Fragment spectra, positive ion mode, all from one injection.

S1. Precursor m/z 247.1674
strong (>30%): 124.0879 [C6H10N3+]
medium (5-30%): 87.9793 125.0418 148.0880 [C8H10N3+] 166.1157 188.9611 190.0939 205.1281 206.1333 221.1573 247.1694 [C12H19N6+ (precursor)]
weak (<5%): 162.9080 165.1105
-> Ion formula probably C12H19N6+. A better scan would help confirm this. Confidence 0.88. Observed at 8.1 min.

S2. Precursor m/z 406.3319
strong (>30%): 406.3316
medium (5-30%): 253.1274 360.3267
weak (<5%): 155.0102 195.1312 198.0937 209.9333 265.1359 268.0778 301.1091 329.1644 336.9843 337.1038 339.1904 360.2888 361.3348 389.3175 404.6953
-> Ion formula C25H44NO3+; adduct and structure open. Observed at 7.6 min.

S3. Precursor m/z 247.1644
strong (>30%): 124.0886
medium (5-30%): 107.9678 123.0922 [C7H11N2+] 125.1007 148.0891 166.1012 200.1488 206.1463
weak (<5%): 80.9501 180.9952 202.1164 206.9950 231.0996
-> Ion formula probably C11H23N2O4+. A better scan would help confirm this. Confidence 0.67. Observed at 8.3 min.

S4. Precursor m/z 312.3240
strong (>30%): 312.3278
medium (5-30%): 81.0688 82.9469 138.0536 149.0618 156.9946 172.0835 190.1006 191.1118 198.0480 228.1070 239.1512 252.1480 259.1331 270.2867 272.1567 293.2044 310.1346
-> Ion formula probably C20H42NO+. A better scan would help confirm this. Observed at 7.9 min.

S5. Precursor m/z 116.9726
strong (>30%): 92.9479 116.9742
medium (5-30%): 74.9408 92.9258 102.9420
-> Reads as inorganic or metal-containing ion. Confidence 0.80. Observed at 8.0 min.

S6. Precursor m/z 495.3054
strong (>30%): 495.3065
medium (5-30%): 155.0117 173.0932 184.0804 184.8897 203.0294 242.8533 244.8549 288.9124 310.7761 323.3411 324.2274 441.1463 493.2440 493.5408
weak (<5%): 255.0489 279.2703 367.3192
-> Ion formula probably C29H44NaO5+. This ion alone may not settle the call. Observed at 8.2 min.

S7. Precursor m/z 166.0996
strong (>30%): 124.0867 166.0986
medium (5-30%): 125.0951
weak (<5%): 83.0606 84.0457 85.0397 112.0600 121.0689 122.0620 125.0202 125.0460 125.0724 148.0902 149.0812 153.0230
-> Fragments with one fitting formula: 125.0724 C6H9N2O+, 84.0457 C4H6NO+. Observed at 7.8 min.

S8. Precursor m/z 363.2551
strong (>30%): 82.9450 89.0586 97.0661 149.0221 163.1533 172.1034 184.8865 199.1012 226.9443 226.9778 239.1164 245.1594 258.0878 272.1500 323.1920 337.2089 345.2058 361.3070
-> Ion formula probably C22H35O4+. A better scan would help confirm this. Some main peaks are unassigned, so the spectrum may be mixed. Observed at 7.8 min.

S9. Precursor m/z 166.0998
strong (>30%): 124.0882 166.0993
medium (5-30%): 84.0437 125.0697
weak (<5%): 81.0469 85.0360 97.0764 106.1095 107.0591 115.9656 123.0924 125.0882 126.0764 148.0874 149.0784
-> Ion C8H12N3O+, likely [M+H]+ of C8H11N3O; structure open. Observed at 8.3 min.

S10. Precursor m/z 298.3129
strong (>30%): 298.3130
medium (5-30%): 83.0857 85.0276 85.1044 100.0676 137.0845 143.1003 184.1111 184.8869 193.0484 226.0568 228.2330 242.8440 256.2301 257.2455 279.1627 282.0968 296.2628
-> Ion formula probably C19H40NO+. A better scan would help confirm this. Observed at 7.8 min.

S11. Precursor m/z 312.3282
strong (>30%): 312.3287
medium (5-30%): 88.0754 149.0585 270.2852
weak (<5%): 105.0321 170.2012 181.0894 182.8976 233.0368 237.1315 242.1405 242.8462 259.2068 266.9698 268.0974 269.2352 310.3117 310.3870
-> Ion formula probably C20H42NO+. A better scan would help confirm this. Observed at 7.9 min.

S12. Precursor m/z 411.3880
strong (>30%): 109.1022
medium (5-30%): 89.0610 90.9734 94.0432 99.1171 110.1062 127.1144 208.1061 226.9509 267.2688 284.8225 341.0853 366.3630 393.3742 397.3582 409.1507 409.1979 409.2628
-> Fragments with one fitting formula: 109.1022 C8H13+, 99.1171 C7H15+, 89.0610 C4H9O2+. Observed at 8.2 min.

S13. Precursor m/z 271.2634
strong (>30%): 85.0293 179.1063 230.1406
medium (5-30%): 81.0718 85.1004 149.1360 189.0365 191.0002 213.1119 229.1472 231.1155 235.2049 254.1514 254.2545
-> Ion formula C17H35O2+; adduct and structure open. A better scan would help confirm this. Observed at 7.8 min.

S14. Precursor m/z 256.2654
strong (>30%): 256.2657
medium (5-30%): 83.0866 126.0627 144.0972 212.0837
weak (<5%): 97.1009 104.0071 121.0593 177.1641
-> Ion formula probably C16H34NO+. A better scan would help confirm this. Observed at 7.7 min.

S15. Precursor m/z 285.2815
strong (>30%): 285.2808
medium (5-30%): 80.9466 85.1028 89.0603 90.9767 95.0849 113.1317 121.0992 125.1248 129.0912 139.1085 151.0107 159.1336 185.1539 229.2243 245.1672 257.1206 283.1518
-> Ion formula C18H37O2+; adduct and structure open. A better scan would help confirm this. Observed at 8.1 min.

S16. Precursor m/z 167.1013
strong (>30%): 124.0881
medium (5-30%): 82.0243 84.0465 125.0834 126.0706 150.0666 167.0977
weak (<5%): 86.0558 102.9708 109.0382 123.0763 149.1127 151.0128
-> Ion C8H12N3O+, likely [M+H]+ of C8H11N3O; structure open. What was isolated is the M+1 isotope of that ion. Confidence 0.82. Observed at 8.1 min.

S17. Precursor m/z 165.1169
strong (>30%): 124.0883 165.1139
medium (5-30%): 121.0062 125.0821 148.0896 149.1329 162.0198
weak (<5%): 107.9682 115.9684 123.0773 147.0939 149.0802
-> Losses from the precursor: NH3 to 148.0896. Observed at 8.4 min.

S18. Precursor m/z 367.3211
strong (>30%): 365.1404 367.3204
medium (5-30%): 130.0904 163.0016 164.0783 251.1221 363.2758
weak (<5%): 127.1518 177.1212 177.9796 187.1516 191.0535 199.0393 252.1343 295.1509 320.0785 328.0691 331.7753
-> Ion formula probably C21H44NaO3+. A better scan would help confirm this. Some main peaks are unassigned, so the spectrum may be mixed. Observed at 8.0 min.

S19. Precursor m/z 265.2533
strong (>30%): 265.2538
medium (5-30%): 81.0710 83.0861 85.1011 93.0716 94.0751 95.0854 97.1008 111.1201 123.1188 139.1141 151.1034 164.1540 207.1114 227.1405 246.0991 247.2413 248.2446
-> Ion formula C18H33O+; adduct and structure open. Observed at 7.6 min.

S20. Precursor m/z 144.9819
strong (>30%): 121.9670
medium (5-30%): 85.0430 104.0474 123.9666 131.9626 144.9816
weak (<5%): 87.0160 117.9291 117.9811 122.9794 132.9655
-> Ion formula probably C5H2N2NaS+. A better scan would help confirm this. Some main peaks are unassigned, so the spectrum may be mixed. Observed at 8.4 min.

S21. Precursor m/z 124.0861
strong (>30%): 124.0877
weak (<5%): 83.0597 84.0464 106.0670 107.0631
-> Ion formula C6H10N3+; adduct and structure open. A better scan would help confirm this. Observed at 7.9 min.

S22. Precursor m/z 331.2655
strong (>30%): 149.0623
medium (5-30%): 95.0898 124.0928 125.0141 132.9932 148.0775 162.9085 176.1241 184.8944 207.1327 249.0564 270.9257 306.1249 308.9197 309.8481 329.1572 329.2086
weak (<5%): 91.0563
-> Ion formula probably C22H35O2+. A better scan would help confirm this. Some main peaks are unassigned, so the spectrum may be mixed. Observed at 8.3 min.

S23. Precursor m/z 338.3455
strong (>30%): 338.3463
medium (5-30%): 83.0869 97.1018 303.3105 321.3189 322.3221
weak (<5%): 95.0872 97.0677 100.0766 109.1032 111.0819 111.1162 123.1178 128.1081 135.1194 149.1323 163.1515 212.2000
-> Losses from the precursor: NH3 to 321.3189, H2O + NH3 to 303.3105. Fragments with one fitting formula: 128.1081 C7H14NO+, 123.1178 C9H15+, 111.1162 C8H15+, 111.0819 C7H11O+, 100.0766 C5H10NO+, 97.1018 C7H13+, 83.0869 C6H11+. Observed at 8.3 min.

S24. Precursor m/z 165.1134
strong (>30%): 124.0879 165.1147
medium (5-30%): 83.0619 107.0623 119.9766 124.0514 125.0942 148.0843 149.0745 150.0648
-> Formula candidates: C8H13N4+, score 0.62. Observed at 7.7 min.

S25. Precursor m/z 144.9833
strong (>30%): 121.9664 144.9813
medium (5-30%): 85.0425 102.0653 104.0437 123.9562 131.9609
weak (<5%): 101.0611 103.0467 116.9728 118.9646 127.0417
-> Ion formula probably C5H2N2NaS+. A better scan would help confirm this. Some main peaks are unassigned, so the spectrum may be mixed. Observed at 8.0 min.

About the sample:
Organism: Homo sapiens
Acquired on: impact
Study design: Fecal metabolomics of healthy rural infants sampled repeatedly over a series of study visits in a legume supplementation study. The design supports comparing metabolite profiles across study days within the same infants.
Clinical group: healthy
Method: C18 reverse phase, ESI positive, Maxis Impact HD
Time: day 12
Extract: ethanol-water (9:1)
Material: feces
Title: Malawi Legume Study
